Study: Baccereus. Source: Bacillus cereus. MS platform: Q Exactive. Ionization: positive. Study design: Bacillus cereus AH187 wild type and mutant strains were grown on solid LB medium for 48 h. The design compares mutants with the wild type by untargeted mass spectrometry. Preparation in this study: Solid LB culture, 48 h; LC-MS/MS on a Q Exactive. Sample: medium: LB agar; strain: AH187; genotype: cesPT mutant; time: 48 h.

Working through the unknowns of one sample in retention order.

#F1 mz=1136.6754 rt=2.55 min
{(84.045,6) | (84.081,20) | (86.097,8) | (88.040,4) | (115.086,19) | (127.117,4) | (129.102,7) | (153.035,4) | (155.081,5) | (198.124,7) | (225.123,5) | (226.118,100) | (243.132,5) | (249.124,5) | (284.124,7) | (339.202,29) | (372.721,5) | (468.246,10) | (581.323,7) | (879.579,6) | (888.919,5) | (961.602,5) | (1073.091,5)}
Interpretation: Small ions: 115.086 C5H11N2O+, 86.097 C5H12N+, 84.081 C5H10N+, 84.045 C4H6NO+. Often a marker: 84.081 (lysine or pipecolate immonium); isomers are possible. No formula scored well. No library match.

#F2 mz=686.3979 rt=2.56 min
{(98.060,2) C5H8NO+ | (112.087,18) C5H10N3+ | (113.071,1) | (115.087,2) C5H11N2O+ | (120.081,2) C8H10N+ | (127.086,6) C6H11N2O+ | (140.082,4) C6H10N3O+ | (152.082,1) C7H10N3O+ | (154.097,5) C7H12N3O+ | (155.081,11) C7H11N2O2+ | (157.108,8) C6H13N4O+ | (169.108,32) C7H13N4O+ | (180.077,1) | (183.149,1) C10H19N2O+ | (186.135,2) C7H16N5O+ | (197.103,19) C8H13N4O2+ | (214.130,3) C8H16N5O2+ | (217.133,7) C13H17N2O+ | (229.154,23) C11H21N2O3+ | (245.129,2) C14H17N2O2+ | (249.135,1) | (274.154,1) | (293.172,1) | (294.155,1) | (302.150,1) | (371.208,1) | (413.229,7) | (430.256,3) | (441.224,2) C22H29N6O4+ | (458.250,1) C22H32N7O4+ | (459.234,1) C22H31N6O5+ | (476.260,1) C22H34N7O5+ | (556.288,4) C27H38N7O6+ | (573.314,10) C27H41N8O6+ | (669.372,10) C33H49N8O7+ (NH3 lost) | (686.398,100) C33H52N9O7+ (precursor)}
Interpretation: [M+H]+ of C33H51N9O7; a weak lead is CCC(C)C(NC(=O)C1CCCN1C(=O)C(Cc1ccccc1)NC(=O)C1CCCN1C(=O)CNC(=O)C(N)CCCNC(=N)N)C(=O)O or something close to it. Likely class: Polypeptides. Confidence 0.69.
Candidates for C33H51N9O7 [M+H]+, with the chance of each: CCC(C)C(NC(=O)C1CCCN1C(=O)C(Cc1ccccc1)NC(=O)C1CCCN1C(=O)CNC(=O)C(N)CCCNC(=N)N)C(=O)O: 69%; something else: 31%

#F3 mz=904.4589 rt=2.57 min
{(84.044,7) C4H6NO+ | (98.060,9) C5H8NO+ | (101.071,12) C4H9N2O+ | (115.086,14) C5H11N2O+ | (118.086,8) C5H12NO2+ | (120.081,19) C8H10N+ | (126.055,10) C6H8NO2+ | (155.118,17) C8H15N2O+ | (167.118,4) | (169.134,6) C9H17N2O+ | (195.113,7) | (197.128,6) | (198.087,4) | (198.123,7) | (203.121,20) C9H19N2OS+ | (212.139,4) | (216.098,4) | (217.133,10) C13H17N2O+ | (226.119,36) | (231.116,12) | (245.128,7) | (261.105,4) | (305.161,5) | (313.150,7) | (315.166,9) | (323.171,13) | (360.174,3) | (404.163,5) | (410.203,5) | (413.203,3) | (428.213,6) | (430.229,15) | (509.273,3) | (527.282,100) | (674.351,10) | (904.454,3) C42H66N9O11S+ (precursor)}
Interpretation: Ion C42H66N9O11S+, likely [M+H]+ of C42H65N9O11S; structure open. Confidence 0.75.
Candidates for C42H65N9O11S [M+H]+, with the chance of each: CSCCC(NC(=O)C(N)C(C)C)C(=O)NC(Cc1ccccc1)C(=O)N1CCCC1C(=O)N1CCCC1C(=O)NC(CCC(N)=O)C(=O)NC(CO)C(=O)NC(C(=O)O)C(C)C (in silico): 10%; CSCCC(N)C(=O)NC(C(=O)NC(Cc1ccccc1)C(=O)N1CCCC1C(=O)N1CCCC1C(=O)NC(CCC(N)=O)C(=O)NC(CO)C(=O)NC(C(=O)O)C(C)C)C(C)C (in silico): 3%; something else: 87%

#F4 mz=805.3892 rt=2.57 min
{(84.044,6) C4H6NO+ | (98.060,11) C5H8NO+ | (101.071,13) C4H9N2O+ | (104.053,5) C4H10NS+ | (115.086,13) C5H11N2O+ | (118.086,4) | (120.081,17) C8H10N+ | (126.055,13) C6H8NO2+ | (155.118,13) C8H15N2O+ | (167.118,4) C9H15N2O+ | (169.133,5) C9H17N2O+ | (195.112,10) | (197.128,4) | (198.123,10) C9H16N3O2+ | (203.121,16) C9H19N2OS+ | (216.098,15) | (217.082,11) | (217.133,8) C13H17N2O+ | (226.118,43) C10H16N3O3+ | (231.116,10) | (234.108,7) | (245.128,6) | (251.121,10) | (279.116,5) | (305.160,6) | (313.150,8) | (314.134,6) C13H20N3O6+ | (315.165,5) | (323.171,13) | (331.161,29) | (341.182,4) | (410.203,4) | (428.213,100) | (430.229,6) | (527.281,55) | (575.282,8)}
Interpretation: Ion C37H57N8O10S+, likely [M+H]+ of C37H56N8O10S; structure open. Confidence 0.87.

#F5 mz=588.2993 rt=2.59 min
{(86.096,3) | (116.070,3) | (118.086,2) | (120.081,13) C8H10N+ | (122.071,6) C6H8N3+ | (150.066,6) C7H8N3O+ | (166.086,7) C9H12NO2+ | (167.082,3) | (169.133,17) C9H17N2O+ | (181.097,3) | (183.113,9) C9H15N2O2+ | (183.149,6) C10H19N2O+ | (197.128,10) C10H17N2O2+ | (199.107,51) C9H15N2O3+ | (209.092,3) | (211.108,4) C10H15N2O3+ | (211.144,6) C11H19N2O2+ | (217.133,30) C13H17N2O+ | (227.102,68) C10H15N2O4+ | (229.118,28) C10H17N2O4+ | (229.154,13) C11H21N2O3+ | (235.155,10) C12H19N4O+ | (245.131,10) C19H17+ | (247.129,6) C10H19N2O5+ | (263.144,8) | (326.171,14) C15H24N3O5+ | (344.181,100) C15H26N3O6+ | (473.288,5) | (491.248,5) C24H35N4O7+ (C5H7NO lost) | (588.291,10)}
Interpretation: Ion C29H42N5O8+, likely [M+H]+ of C29H41N5O8; structure open. Confidence 0.79.
Candidates for C29H41N5O8 [M+H]+, with the chance of each: CC(C)C(NC(=O)C(CCC(=O)O)NC(=O)C1CCCN1C(=O)C(Cc1ccccc1)NC(=O)C1CCCN1)C(=O)O (in silico): 22%; something else: 78%

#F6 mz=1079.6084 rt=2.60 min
{(86.096,100) C5H12N+ | (98.060,32) C5H8NO+ | (126.055,34) C6H8NO2+ | (126.091,29) C7H12NO+ | (155.118,10) C8H15N2O+ | (167.118,21) C9H15N2O+ | (183.113,9) C9H15N2O2+ | (183.149,49) C10H19N2O+ | (195.076,8) C9H11N2O3+ | (195.112,31) C10H15N2O2+ | (200.139,76) C9H18N3O2+ | (211.144,34) C11H19N2O2+ | (212.103,7) C9H14N3O3+ | (213.087,8) | (215.139,61) C10H19N2O3+ | (228.134,21) C10H18N3O3+ | (230.113,24) C9H16N3O4+ | (266.150,7) C13H20N3O3+ | (280.201,15) C15H26N3O2+ | (294.181,28) C15H24N3O3+ | (308.195,71) | (312.191,11) | (316.186,7) C14H26N3O5+ | (325.188,18) | (365.217,10) | (391.234,34) | (409.245,29) | (422.237,7) | (426.272,8) | (537.303,20) | (620.337,17) | (636.365,6) | (638.350,22) | (852.482,60) | (865.473,14) | (1079.610,6) C49H83N12O15+ (precursor)}
Interpretation: [M+H]+ of C49H82N12O15; a weak lead is CCC(C)C(NC(=O)C(N)CC(N)=O)C(=O)N1CCCC1C(=O)N1CCCC1C(=O)NC(CC(C)C)C(=O)NC(C(=O)NC(CCC(N)=O)C(=O)NC(C(=O)N1CCCC1C(=O)NC(C(=O)O)C(C)C)C(C)O)C(C)O or something close to it. Confidence 0.51.
Candidates for C49H82N12O15 [M+H]+, with the chance of each: CCC(C)C(NC(=O)C(N)CC(N)=O)C(=O)N1CCCC1C(=O)N1CCCC1C(=O)NC(CC(C)C)C(=O)NC(C(=O)NC(CCC(N)=O)C(=O)NC(C(=O)N1CCCC1C(=O)NC(C(=O)O)C(C)C)C(C)O)C(C)O: 29%; something else: 71%

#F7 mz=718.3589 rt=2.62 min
{(98.060,5) C5H8NO+ | (120.081,12) C8H10N+ | (126.055,7) C6H8NO2+ | (130.050,7) C5H8NO3+ | (147.076,23) C5H11N2O3+ | (155.118,10) C8H15N2O+ | (167.118,2) | (169.133,4) | (195.112,5) C10H15N2O2+ | (197.128,3) | (203.121,13) C9H19N2OS+ | (217.133,7) C13H17N2O+ | (227.102,5) C10H15N2O4+ | (231.116,8) | (244.129,68) | (245.128,5) C14H17N2O2+ | (261.104,2) | (324.153,4) | (341.182,100) C15H25N4O5+ | (404.163,4) | (488.250,8)}
Interpretation: [M+H]+ of C34H51N7O8S; a weak lead is CSCCC(NC(=O)C(N)C(C)C)C(=O)NC(Cc1ccccc1)C(=O)N1CCCC1C(=O)N1CCCC1C(=O)NC(CCC(N)=O)C(=O)O or something close to it. Confidence 0.56.
Candidates for C34H51N7O8S [M+H]+, with the chance of each: CSCCC(NC(=O)C(N)C(C)C)C(=O)NC(Cc1ccccc1)C(=O)N1CCCC1C(=O)N1CCCC1C(=O)NC(CCC(N)=O)C(=O)O: 56%; something else: 44%

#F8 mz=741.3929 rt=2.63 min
{(86.097,11) C5H12N+ | (115.087,7) C5H11N2O+ | (120.081,30) C8H10N+ | (127.086,18) C6H11N2O+ | (133.061,10) C4H9N2O3+ | (155.081,85) C7H11N2O2+ | (165.066,6) C8H9N2O2+ | (167.081,16) C8H11N2O2+ | (183.149,77) C10H19N2O+ | (188.143,18) C13H18N+ | (195.076,15) C9H11N2O3+ | (211.144,10) C11H19N2O2+ | (213.086,16) C9H13N2O4+ | (217.134,27) C13H17N2O+ | (230.113,100) | (240.171,20) C12H22N3O2+ | (245.129,11) C14H17N2O2+ | (252.134,25) C12H18N3O3+ | (257.129,7) C15H17N2O2+ | (268.166,3) | (284.140,7) C16H18N3O2+ | (285.196,14) C18H25N2O+ | (302.150,9) C16H20N3O3+ | (313.191,8) C19H25N2O2+ | (337.223,40) | (365.219,28) | (370.210,3) | (467.267,6) | (484.292,35) | (512.286,37) | (516.233,3) | (594.325,6) | (613.284,9) C31H41N4O9+ | (696.326,3) | (724.356,7) | (741.393,87) C36H53N8O9+ (precursor)}
Interpretation: Best ion formula, uncertain: C36H53N8O9+. Confidence 0.55.
Candidates for C36H52N8O9 [M+H]+, with the chance of each: CCC(C)C(NC(=O)C1CCCN1C(=O)CNC(=O)C1CCCN1C(=O)C(N)Cc1ccccc1)C(=O)N1CCCC1C(=O)NC(CC(N)=O)C(=O)O: 30%; something else: 70%

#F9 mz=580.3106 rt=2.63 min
{(138.052,9) C5H9NNaO2+ | (150.052,1) | (188.068,1) | (235.105,5) C10H16N2NaO3+ | (239.136,8) C10H20N2NaO3+ | (336.189,24) | (382.173,3) | (387.236,3) C19H32N4NaO3+ | (432.257,2) | (433.242,52) | (580.310,100) C29H43N5NaO6+ (precursor)}
Interpretation: [M+Na]+ of C29H43N5O6; probably CC(C)C(N)C(=O)NC(C(=O)N1CCCC1C(=O)N1CCCC1C(=O)NC(Cc1ccccc1)C(=O)O)C(C)C or a near isomer. Likely class: Polypeptides. Confidence 0.78.
Candidates for C29H43N5O6 [M+Na]+, with the chance of each: CC(C)C(N)C(=O)NC(C(=O)N1CCCC1C(=O)N1CCCC1C(=O)NC(Cc1ccccc1)C(=O)O)C(C)C: 78%; something else: 22%

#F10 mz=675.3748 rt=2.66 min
{(86.096,36) C5H12N+ | (104.053,3) | (110.071,23) C5H8N3+ | (116.071,11) C5H10NO2+ | (118.086,40) C5H12NO2+ | (166.061,26) C7H8N3O2+ | (183.149,30) C10H19N2O+ | (197.128,26) C10H17N2O2+ | (209.140,9) C10H17N4O+ | (211.144,38) C11H19N2O2+ | (220.108,20) C11H14N3O2+ | (227.120,3) | (229.154,100) C11H21N2O3+ | (237.134,100) C11H17N4O2+ | (244.129,8) C10H18N3O4+ | (245.130,8) | (251.151,3) | (252.170,3) | (253.154,4) C13H21N2O3+ | (254.150,3) | (279.145,3) | (280.165,25) C14H22N3O3+ | (298.175,46) C14H24N3O4+ | (316.187,18) C14H26N3O5+ | (324.229,4) | (326.208,12) C16H28N3O4+ | (332.208,10) C17H26N5O2+ | (335.207,3) | (350.219,88) | (360.195,7) | (371.228,9) | (376.197,4) | (429.217,8) | (439.292,5) | (447.225,4) | (560.355,12)}
Interpretation: Best ion formula, uncertain: C30H55N6O9S+. This scan alone may not settle the call. Confidence 0.79.

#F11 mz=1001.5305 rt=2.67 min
{(84.044,7) C4H6NO+ | (86.096,18) C5H12N+ | (91.054,4) | (101.071,8) C4H9N2O+ | (127.086,11) C6H11N2O+ | (136.075,100) C8H10NO+ | (147.044,7) C9H7O2+ | (155.081,13) C7H11N2O2+ | (169.133,91) C9H17N2O+ | (181.097,38) C9H13N2O2+ | (197.128,65) C10H17N2O2+ | (209.092,11) C10H13N2O3+ | (215.139,48) C10H19N2O3+ | (227.103,5) | (240.098,6) | (241.081,7) C10H13N2O5+ | (249.159,6) C14H21N2O2+ | (258.076,4) | (258.108,12) C10H16N3O5+ | (272.160,12) | (275.102,17) | (280.165,12) C14H22N3O3+ | (292.128,37) C14H18N3O4+ | (308.160,4) C15H22N3O4+ | (310.211,16) C16H28N3O3+ | (326.169,4) | (338.134,6) | (360.191,5) | (367.234,8) | (393.249,4) | (421.170,14) | (421.243,4) | (581.365,26) | (617.293,7) | (730.375,12) | (787.399,8)}
Interpretation: [M+H]+ of C47H72N10O14; probably CC(C)CC(NC(=O)C(NC(=O)C1CCCN1C(=O)C(CCC(=O)O)NC(=O)C(CCC(N)=O)NC(=O)C(N)Cc1ccc(O)cc1)C(C)C)C(=O)NCC(=O)N1CCCC1C(=O)NC(C(=O)O)C(C)C or a near isomer. Likely class: Carboxylic acids and derivatives. Confidence 0.71.
Candidates for C47H72N10O14 [M+H]+, with the chance of each: CC(C)CC(NC(=O)C(NC(=O)C1CCCN1C(=O)C(CCC(=O)O)NC(=O)C(CCC(N)=O)NC(=O)C(N)Cc1ccc(O)cc1)C(C)C)C(=O)NCC(=O)N1CCCC1C(=O)NC(C(=O)O)C(C)C: 71%; something else: 29%

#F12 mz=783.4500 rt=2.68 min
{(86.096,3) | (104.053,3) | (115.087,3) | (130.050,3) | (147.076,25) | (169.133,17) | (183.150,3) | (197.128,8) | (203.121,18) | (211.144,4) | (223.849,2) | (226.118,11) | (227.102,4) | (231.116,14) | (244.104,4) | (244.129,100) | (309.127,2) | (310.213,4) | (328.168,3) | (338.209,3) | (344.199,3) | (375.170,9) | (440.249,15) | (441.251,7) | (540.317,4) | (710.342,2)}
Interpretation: Small ions: 169.133 C9H17N2O+, 147.076 C5H11N2O3+. No formula scored well. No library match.

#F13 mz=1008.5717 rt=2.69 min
{(84.044,17) C4H6NO+ | (86.096,12) C5H12N+ | (98.060,4) | (101.071,36) C4H9N2O+ | (115.086,24) C5H11N2O+ | (129.066,4) | (140.143,5) C9H18N+ | (169.134,16) C9H17N2O+ | (197.128,21) C10H17N2O2+ | (198.123,15) C9H16N3O2+ | (214.155,6) C10H20N3O2+ | (215.139,6) C10H19N2O3+ | (225.124,4) C11H17N2O3+ | (226.118,100) C10H16N3O3+ | (230.113,22) C9H16N3O4+ | (242.149,6) | (243.132,11) | (307.176,10) | (325.186,12) | (329.182,4) | (337.150,4) | (339.202,38) | (353.181,4) | (356.220,4) | (371.190,6) | (410.273,4) | (438.271,8) | (440.249,4) | (468.245,31) | (567.313,16) | (581.328,11) | (652.398,6) | (680.396,26) | (751.470,4) | (779.466,24) | (1008.567,5) C46H78N11O14+ (precursor)}
Interpretation: [M+H]+ of C46H77N11O14; a weak lead is CCC(C)C(NC(=O)C(CCC(=O)O)NC(=O)C(CC(C)C)NC(=O)C(CCC(N)=O)NC(=O)C1CCCN1C(=O)C(N)C(C)C)C(=O)NC(C(=O)N1CCCC1C(=O)NC(CC(N)=O)C(=O)O)C(C)C or something close to it. Confidence 0.52.
Candidates for C46H77N11O14 [M+H]+, with the chance of each: CCC(C)C(NC(=O)C(CCC(=O)O)NC(=O)C(CC(C)C)NC(=O)C(CCC(N)=O)NC(=O)C1CCCN1C(=O)C(N)C(C)C)C(=O)NC(C(=O)N1CCCC1C(=O)NC(CC(N)=O)C(=O)O)C(C)C: 24%; something else: 76%

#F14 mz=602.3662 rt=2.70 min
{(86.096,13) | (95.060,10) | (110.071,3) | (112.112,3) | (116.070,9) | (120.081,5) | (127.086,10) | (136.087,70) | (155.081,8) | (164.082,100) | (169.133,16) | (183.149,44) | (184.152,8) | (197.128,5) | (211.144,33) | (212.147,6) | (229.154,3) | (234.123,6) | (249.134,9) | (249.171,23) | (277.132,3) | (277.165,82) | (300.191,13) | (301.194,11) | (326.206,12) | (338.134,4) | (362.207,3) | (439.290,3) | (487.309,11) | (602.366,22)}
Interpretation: Small ions: 127.086 C6H11N2O+, 116.070 C5H10NO2+, 95.060 C5H7N2+, 86.096 C5H12N+. No formula scored well. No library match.

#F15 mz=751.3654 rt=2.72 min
{(84.044,3) | (91.054,2) | (98.060,4) | (120.081,32) C8H10N+ | (136.075,82) C8H10NO+ | (137.071,3) | (166.086,59) C9H12NO2+ | (169.133,96) C9H17N2O+ | (181.097,23) C9H13N2O2+ | (197.128,68) C10H17N2O2+ | (202.086,3) | (209.092,21) C10H13N2O3+ | (217.133,4) C13H17N2O+ | (229.117,6) C10H17N2O4+ | (233.128,71) C13H17N2O2+ | (247.108,3) | (261.123,69) C14H17N2O3+ | (263.138,100) C14H19N2O3+ | (265.117,5) | (293.112,7) C14H17N2O5+ | (298.175,4) | (308.160,3) | (314.185,10) C18H24N3O2+ | (315.170,2) | (317.150,3) | (326.170,57) C15H24N3O5+ | (342.181,31) C19H24N3O3+ | (360.191,22) C19H26N3O4+ | (372.156,3) | (374.171,8) C19H24N3O5+ | (390.167,3) | (392.182,9) C19H26N3O6+ | (461.239,20) | (489.234,87) C24H33N4O7+ | (588.304,5) | (751.365,47) C38H51N6O10+ (precursor)}
Interpretation: [M+H]+ of C38H50N6O10; probably CC(C)C(NC(=O)C1CCCN1C(=O)C(N)Cc1ccc(O)cc1)C(=O)NC(CCC(=O)O)C(=O)N1CCCC1C(=O)NC(Cc1ccccc1)C(=O)O or a near isomer. Likely class: Carboxylic acids and derivatives. Confidence 0.79.
Candidates for C38H50N6O10 [M+H]+, with the chance of each: CC(C)C(NC(=O)C1CCCN1C(=O)C(N)Cc1ccc(O)cc1)C(=O)NC(CCC(=O)O)C(=O)N1CCCC1C(=O)NC(Cc1ccccc1)C(=O)O: 79%; something else: 21%

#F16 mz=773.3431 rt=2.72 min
{(86.096,1) C5H12N+ | (98.987,1) | (110.105,1) | (129.102,1) | (136.075,1) | (152.031,1) | (188.067,1) | (193.096,1) | (217.118,3) | (217.136,1) | (236.991,1) | (245.112,4) | (246.116,1) | (280.259,1) | (285.121,4) C14H18N2NaO3+ | (318.141,1) | (346.135,1) | (354.178,15) | (364.160,1) | (376.170,4) | (381.190,3) | (382.174,2) | (400.183,3) | (420.175,1) | (461.201,2) | (463.216,3) | (483.221,24) | (511.216,11) | (519.227,3) | (529.225,7) | (608.269,4) | (610.283,3) C29H41N5NaO8+ | (626.279,21) | (755.337,1) C38H48N6NaO9+ (H2O lost) | (773.346,100) C38H50N6NaO10+ (precursor)}
Interpretation: [M+Na]+ of C38H50N6O10; a weak lead is CC(C)C(NC(=O)C1CCCN1C(=O)C(N)Cc1ccc(O)cc1)C(=O)NC(CCC(=O)O)C(=O)N1CCCC1C(=O)NC(Cc1ccccc1)C(=O)O or something close to it. Confidence 0.53.
Candidates for C38H50N6O10 [M+Na]+, with the chance of each: CC(C)C(NC(=O)C1CCCN1C(=O)C(N)Cc1ccc(O)cc1)C(=O)NC(CCC(=O)O)C(=O)N1CCCC1C(=O)NC(Cc1ccccc1)C(=O)O: 53%; CC(C)C(NC(=O)C(N)Cc1ccc(O)cc1)C(=O)N1CCCC1C(=O)NC(CCC(=O)O)C(=O)N1CCCC1C(=O)NC(Cc1ccccc1)C(=O)O: 8%; something else: 39%
